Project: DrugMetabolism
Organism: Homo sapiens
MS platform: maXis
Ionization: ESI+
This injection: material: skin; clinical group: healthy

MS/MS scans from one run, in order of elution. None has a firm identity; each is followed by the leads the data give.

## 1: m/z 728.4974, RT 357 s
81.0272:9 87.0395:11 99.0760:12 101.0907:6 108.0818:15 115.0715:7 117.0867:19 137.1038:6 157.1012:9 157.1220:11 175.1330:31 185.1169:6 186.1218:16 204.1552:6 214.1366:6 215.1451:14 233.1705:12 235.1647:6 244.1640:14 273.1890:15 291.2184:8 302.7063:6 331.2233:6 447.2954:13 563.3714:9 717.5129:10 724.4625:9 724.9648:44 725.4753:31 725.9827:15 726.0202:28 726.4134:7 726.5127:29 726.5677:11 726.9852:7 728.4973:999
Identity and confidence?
By mass alone: 157.1012 C12H13+, 108.0818 C7H10N+.

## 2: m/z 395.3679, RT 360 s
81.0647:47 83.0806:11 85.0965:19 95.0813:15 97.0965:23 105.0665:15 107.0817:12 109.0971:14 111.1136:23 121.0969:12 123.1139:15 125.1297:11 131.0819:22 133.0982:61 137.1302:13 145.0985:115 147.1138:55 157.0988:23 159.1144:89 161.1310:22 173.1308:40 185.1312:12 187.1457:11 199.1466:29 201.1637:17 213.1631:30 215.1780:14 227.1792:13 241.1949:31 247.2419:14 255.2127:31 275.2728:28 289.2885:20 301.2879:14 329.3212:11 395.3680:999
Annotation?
Ion formula probably C29H47+. This scan alone may not settle the call.

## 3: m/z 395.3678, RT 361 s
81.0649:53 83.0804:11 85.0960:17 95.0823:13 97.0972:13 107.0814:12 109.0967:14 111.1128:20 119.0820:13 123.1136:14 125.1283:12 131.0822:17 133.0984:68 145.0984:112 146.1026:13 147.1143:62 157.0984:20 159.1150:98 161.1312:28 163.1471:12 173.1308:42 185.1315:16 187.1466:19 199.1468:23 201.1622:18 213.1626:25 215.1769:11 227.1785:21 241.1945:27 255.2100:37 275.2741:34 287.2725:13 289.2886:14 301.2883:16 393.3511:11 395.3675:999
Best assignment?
Ion formula probably C29H47+.

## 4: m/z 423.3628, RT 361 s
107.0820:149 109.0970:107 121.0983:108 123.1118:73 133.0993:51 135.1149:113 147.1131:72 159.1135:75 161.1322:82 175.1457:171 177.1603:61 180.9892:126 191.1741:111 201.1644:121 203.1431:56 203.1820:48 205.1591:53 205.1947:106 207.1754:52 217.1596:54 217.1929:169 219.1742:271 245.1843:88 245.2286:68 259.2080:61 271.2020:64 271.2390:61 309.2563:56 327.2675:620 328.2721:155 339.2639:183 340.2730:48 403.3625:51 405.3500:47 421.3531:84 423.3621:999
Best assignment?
Ion C30H47O+, likely [M+H]+ of C30H46O; structure open. (p = 0.83)

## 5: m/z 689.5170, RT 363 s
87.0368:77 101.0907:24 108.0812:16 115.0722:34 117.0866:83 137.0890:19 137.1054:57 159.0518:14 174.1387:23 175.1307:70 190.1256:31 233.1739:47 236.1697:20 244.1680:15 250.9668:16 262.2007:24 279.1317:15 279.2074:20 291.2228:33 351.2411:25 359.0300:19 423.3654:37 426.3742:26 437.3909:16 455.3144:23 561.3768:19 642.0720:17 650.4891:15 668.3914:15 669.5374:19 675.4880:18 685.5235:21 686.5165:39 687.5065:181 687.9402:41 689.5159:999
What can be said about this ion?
Ion formula probably C36H74NaO10+. This ion alone may not settle the call.

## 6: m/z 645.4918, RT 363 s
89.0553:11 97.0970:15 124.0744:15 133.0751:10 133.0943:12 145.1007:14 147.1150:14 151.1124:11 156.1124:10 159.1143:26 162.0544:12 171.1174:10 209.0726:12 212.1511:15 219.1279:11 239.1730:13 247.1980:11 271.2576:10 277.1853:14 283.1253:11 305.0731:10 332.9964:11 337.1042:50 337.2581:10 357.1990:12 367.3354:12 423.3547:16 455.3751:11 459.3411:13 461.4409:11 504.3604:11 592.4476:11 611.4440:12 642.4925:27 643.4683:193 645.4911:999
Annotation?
The ion is C34H70NaO9+. This ion alone may not settle the call.

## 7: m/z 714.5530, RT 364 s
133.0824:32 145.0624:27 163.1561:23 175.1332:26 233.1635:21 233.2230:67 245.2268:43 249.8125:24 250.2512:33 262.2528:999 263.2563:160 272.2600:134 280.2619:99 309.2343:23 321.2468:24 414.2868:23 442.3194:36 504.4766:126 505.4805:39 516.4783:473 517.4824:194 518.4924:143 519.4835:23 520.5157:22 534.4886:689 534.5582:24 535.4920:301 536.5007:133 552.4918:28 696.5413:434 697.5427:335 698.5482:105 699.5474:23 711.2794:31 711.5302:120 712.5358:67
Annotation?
Tentatively the lipid HexCer 34:2;O3 (C40H75NO9, [M+H]+). (p = 0.60)

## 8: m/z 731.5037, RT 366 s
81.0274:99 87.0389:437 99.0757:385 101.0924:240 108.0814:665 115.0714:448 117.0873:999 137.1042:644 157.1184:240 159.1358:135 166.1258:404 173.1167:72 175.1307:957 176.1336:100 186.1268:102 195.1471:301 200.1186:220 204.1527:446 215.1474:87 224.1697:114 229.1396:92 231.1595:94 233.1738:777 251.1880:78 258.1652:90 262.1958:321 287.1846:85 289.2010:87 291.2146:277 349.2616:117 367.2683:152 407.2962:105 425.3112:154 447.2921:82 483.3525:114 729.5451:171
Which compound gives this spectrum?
Ion formula probably C41H73NaO7P+. This ion alone may not settle the call. Some main peaks are unassigned, so the spectrum may be mixed.

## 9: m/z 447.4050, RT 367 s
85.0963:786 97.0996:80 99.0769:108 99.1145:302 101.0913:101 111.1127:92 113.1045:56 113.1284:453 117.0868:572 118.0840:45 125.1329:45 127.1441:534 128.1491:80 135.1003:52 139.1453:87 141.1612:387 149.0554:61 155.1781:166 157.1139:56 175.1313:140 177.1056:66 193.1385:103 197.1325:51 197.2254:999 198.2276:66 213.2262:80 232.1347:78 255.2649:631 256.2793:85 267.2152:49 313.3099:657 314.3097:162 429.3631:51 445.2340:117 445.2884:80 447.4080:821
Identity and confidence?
By mass alone: 155.1781 C11H23+, 135.1003 C6H15O3+, 97.0996 C7H13+.

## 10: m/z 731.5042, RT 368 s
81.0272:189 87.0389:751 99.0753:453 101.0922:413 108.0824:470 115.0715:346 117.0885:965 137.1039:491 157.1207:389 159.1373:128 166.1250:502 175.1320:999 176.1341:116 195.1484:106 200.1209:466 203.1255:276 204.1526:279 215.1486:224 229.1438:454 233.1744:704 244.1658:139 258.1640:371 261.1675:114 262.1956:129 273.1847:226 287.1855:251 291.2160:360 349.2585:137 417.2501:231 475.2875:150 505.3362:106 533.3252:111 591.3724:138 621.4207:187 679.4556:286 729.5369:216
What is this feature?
Ion formula probably C41H73NaO7P+. This ion alone may not settle the call.

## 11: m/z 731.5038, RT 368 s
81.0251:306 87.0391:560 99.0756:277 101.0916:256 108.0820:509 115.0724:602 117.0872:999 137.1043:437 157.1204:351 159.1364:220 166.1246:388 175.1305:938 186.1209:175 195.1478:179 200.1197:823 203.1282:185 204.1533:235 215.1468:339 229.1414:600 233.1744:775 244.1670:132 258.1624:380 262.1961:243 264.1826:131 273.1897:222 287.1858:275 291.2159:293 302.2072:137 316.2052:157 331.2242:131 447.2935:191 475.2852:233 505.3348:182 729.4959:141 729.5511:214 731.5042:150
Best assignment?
Ion formula probably C41H73NaO7P+. This ion alone may not settle the call.

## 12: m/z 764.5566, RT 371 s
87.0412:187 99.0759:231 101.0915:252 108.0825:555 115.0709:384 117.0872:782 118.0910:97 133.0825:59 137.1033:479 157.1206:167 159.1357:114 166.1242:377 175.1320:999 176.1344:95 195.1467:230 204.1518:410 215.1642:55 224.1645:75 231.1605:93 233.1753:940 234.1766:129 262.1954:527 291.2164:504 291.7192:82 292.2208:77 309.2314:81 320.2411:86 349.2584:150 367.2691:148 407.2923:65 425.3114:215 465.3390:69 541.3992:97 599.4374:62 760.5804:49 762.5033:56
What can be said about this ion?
Ion formula probably C42H79NNaO9+. This ion alone may not settle the call.

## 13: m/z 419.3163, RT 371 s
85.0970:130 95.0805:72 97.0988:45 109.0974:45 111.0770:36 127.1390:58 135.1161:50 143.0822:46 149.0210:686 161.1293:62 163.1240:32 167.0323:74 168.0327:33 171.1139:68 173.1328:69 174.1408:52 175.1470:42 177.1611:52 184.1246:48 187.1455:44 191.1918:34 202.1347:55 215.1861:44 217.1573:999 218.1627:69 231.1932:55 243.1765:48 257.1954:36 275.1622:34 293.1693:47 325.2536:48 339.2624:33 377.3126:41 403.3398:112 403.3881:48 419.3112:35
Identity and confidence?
Ion formula probably C26H43O4+. Class: Benzene and substituted derivatives. (p = 0.57)

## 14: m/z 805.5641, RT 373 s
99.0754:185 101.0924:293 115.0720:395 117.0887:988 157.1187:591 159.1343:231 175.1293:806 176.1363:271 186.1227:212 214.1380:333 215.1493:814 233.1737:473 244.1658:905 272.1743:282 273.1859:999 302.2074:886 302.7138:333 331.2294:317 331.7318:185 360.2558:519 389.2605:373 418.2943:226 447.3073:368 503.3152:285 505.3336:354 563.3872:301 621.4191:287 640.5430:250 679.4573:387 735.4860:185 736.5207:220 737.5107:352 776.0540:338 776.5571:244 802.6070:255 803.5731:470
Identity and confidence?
Tentatively the lipid PC 38:7 (C46H78NO8P, [M+H]+). The selected precursor is its M+1 isotope peak. (p = 0.60)

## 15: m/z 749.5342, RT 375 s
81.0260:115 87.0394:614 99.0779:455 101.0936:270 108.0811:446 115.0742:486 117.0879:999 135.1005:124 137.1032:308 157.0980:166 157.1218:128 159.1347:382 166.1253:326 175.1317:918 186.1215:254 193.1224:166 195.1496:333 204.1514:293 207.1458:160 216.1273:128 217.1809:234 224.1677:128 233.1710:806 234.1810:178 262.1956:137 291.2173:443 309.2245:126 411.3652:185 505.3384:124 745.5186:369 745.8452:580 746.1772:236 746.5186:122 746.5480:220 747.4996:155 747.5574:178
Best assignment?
By mass alone: 135.1005 C6H15O3+, 108.0811 C7H10N+.

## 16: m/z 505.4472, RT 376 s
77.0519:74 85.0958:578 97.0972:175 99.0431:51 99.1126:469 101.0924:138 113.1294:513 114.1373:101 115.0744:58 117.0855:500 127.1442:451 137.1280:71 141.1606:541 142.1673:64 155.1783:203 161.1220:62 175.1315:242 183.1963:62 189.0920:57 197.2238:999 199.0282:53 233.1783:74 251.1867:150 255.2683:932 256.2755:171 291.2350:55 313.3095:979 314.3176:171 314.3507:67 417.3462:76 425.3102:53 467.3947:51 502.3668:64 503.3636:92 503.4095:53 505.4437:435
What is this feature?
Ion formula probably C29H61O6+. (p = 0.55).
Chance of each structure for C29H60O6 [M+H]+: CCCCCCCCCCCCCCOCC(C)OCC(C)OCC(C)OCC(C)OCC(C)O (in silico): 14% | none of these: 86%
